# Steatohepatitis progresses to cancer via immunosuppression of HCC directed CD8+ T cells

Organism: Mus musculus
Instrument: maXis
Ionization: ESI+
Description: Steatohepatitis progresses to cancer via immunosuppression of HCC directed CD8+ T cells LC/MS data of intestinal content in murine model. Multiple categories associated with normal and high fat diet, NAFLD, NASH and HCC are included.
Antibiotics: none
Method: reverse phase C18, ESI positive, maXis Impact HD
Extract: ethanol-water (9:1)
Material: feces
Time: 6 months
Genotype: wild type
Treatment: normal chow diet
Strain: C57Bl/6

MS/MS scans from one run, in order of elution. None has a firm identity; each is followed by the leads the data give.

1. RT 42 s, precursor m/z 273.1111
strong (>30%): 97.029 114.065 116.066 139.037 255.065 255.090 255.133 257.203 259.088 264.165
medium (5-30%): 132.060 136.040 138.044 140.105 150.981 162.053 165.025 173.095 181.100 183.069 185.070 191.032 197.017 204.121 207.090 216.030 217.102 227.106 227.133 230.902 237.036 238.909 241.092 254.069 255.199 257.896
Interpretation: Tentative composition C16H17O4+.

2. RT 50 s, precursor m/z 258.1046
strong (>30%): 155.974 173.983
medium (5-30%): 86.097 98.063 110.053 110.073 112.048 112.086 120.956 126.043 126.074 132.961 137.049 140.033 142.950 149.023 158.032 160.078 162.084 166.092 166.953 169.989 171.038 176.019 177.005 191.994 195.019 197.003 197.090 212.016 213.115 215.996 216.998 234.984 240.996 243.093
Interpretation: Fragments with one fitting formula: 171.038 C6H7N2O4+. No formula scored well. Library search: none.

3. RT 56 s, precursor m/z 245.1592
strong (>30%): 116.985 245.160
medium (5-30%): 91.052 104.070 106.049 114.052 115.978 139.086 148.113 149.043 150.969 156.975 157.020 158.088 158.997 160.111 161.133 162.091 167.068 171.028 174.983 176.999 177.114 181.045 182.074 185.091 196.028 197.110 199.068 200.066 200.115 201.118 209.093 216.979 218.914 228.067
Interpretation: Fragments with one fitting formula: 139.086 C7H11N2O+, 106.049 C3H8NO3+, 104.070 C4H10NO2+. No formula scored well. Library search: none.
